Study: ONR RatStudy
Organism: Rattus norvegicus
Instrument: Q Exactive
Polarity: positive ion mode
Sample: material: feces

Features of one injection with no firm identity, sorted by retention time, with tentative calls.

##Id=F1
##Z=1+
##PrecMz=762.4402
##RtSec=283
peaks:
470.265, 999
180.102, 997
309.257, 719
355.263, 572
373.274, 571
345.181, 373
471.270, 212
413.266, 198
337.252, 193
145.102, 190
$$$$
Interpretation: By mass alone: 145.102 C11H13+.

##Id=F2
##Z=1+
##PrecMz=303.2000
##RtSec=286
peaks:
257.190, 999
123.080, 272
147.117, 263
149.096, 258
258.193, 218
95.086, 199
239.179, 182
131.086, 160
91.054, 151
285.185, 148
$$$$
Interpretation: By mass alone: 95.086 C7H11+, 91.054 C7H7+.

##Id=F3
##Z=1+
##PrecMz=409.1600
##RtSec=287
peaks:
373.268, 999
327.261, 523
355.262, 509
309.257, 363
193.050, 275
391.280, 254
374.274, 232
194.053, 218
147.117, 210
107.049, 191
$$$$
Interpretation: By mass alone: 147.117 C11H15+.

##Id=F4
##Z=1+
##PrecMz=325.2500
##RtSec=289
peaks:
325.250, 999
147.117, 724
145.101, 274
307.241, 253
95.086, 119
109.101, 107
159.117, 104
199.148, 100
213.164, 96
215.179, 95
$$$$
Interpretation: By mass alone: 159.117 C12H15+, 147.117 C11H15+, 145.101 C11H13+, 109.101 C8H13+, 95.086 C7H11+. Tentative formulas, best first: C21H34NaO+ 0.15.

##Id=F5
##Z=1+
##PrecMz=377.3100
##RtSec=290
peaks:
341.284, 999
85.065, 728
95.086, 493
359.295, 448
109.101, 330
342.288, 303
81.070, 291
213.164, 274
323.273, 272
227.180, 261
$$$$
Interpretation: By mass alone: 109.101 C8H13+, 95.086 C7H11+, 81.070 C6H9+.

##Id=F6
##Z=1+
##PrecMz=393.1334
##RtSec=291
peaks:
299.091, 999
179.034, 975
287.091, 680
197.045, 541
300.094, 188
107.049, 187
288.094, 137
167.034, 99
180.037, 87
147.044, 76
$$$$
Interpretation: [M+H]+ of C23H20O6; a weak lead is methylphelligrin A, COc1cc2c(c(O)c1Cc1ccccc1O)C(=O)CC(c1ccc(O)cc1)O2 or something close to it.
Possible structures for C23H20O6 [M+H]+ (probability): COc1cc(O)c(Cc2ccccc2O)c(O)c1C(=O)C=Cc1ccc(O)cc1: 17%; methylphelligrin A, COc1cc2c(c(O)c1Cc1ccccc1O)C(=O)CC(c1ccc(O)cc1)O2: 14%; Methylphelligrin B, COc1cc(O)c2c(c1Cc1ccccc1O)OC(c1ccc(O)cc1)CC2=O: 11%; COc1cc(O)c(Cc2ccccc2O)c2c1C(=O)CC(c1ccc(O)cc1)O2 (in silico): 10%; none of these: 48%
Peaks: 107.049 C7H7O+; 147.044 C9H7O2+; 167.034 C8H7O4+; 179.034 C9H7O4+; 197.045 C9H9O5+ (C14H12O lost); 287.091 C16H15O5+ (C7H6O lost); 299.091 C17H15O5+ (C6H6O lost)

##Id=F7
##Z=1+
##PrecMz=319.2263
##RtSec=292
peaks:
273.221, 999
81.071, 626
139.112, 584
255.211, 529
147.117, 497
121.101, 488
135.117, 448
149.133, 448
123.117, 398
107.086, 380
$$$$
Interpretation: C20H31O3+; most likely C20H30O3 as [M+H]+. No structure assigned.
Possible structures (probability): Steviol, C=C1CC23CCC4C(C)(C(=O)O)CCCC4(C)C2CCC1(O)C3 as [M+H]+: 10%; Isosteviol, CC12CCC3C(CCC4C(C)(C(=O)O)CCCC34C)(CC1=O)C2 as [M+H]+: 8%; C=C1CCC2C(C)(C(=O)O)CCCC2(C)C1CCC(=CCO)CO as [M+H-H2O]+: 6%; C=C1CCC2C(C)(C(=O)O)CCCC2(C)C1CCC1=CCOC1 as [M+H]+: 3%; none of these: 73%
Peaks: 107.086 C8H11+; 121.101 C9H13+ (C11H18O3 lost); 123.117 C9H15+ (C11H16O3 lost); 135.117 C10H15+ (C10H16O3 lost); 139.112 C9H15O+ (C11H16O2 lost); 147.117 C11H15+ (C9H16O3 lost); 149.133 C11H17+ (C9H14O3 lost); 255.211 C19H27+ (CH2O2 + H2O lost); 273.221 C19H29O+ (CH2O2 lost)

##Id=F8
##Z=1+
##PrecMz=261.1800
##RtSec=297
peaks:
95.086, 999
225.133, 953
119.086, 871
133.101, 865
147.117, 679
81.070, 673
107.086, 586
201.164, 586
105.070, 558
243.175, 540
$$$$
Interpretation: By mass alone: 95.086 C7H11+, 81.070 C6H9+.

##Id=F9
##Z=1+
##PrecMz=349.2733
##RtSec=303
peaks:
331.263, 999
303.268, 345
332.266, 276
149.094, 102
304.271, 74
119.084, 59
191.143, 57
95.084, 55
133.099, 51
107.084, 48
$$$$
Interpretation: Ion formula probably C22H37O3+. This ion alone may not settle the call.
Peaks: 191.143 C13H19O+ (C9H18O2 lost); 303.268 C21H35O+ (CH2O2 lost); 331.263 C22H35O2+ (H2O lost)

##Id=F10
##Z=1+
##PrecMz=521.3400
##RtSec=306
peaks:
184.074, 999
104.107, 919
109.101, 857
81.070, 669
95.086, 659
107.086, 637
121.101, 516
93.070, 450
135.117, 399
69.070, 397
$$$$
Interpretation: By mass alone: 135.117 C10H15+, 121.101 C9H13+, 109.101 C8H13+, 107.086 C8H11+, 104.107 C5H14NO+, 95.086 C7H11+, 93.070 C7H9+, 81.070 C6H9+, 69.070 C5H9+. Tentative formulas, best first: C29H49N2O4S+ 0.23.

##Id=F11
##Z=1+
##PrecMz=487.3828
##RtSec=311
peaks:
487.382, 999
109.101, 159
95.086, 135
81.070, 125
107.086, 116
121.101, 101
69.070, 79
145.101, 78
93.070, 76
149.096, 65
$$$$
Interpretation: By mass alone: 145.101 C11H13+, 121.101 C9H13+, 109.101 C8H13+, 107.086 C8H11+, 95.086 C7H11+, 93.070 C7H9+, 81.070 C6H9+, 69.070 C5H9+. Tentative formulas, best first: C28H55O4S+ 0.16.

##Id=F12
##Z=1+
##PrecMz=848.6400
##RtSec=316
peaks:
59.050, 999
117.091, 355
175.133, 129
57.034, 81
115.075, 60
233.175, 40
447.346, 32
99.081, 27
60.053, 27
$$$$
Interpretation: By mass alone: 59.050 C3H7O+, 57.034 C3H5O+.

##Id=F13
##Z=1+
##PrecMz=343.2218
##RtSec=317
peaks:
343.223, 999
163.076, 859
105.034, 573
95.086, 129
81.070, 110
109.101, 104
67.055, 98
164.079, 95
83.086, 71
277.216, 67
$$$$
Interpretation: By mass alone: 109.101 C8H13+, 95.086 C7H11+, 83.086 C6H11+, 81.070 C6H9+, 67.055 C5H7+. Tentative formulas, best first: C17H31N2O5+ 0.24.

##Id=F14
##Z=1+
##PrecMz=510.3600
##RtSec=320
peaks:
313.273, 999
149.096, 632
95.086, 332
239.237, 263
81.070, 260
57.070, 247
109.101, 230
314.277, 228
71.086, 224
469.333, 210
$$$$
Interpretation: By mass alone: 109.101 C8H13+, 95.086 C7H11+, 81.070 C6H9+, 71.086 C5H11+, 57.070 C4H9+. Tentative formulas, best first: C32H48NO4+ 0.26.

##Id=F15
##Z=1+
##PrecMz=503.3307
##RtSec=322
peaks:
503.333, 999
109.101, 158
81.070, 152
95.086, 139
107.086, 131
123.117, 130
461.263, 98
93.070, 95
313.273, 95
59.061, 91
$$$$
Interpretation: By mass alone: 123.117 C9H15+, 109.101 C8H13+, 107.086 C8H11+, 95.086 C7H11+, 93.070 C7H9+, 81.070 C6H9+, 59.061 C2H7N2+. Tentative formulas, best first: C25H47N2O8+ 0.11.
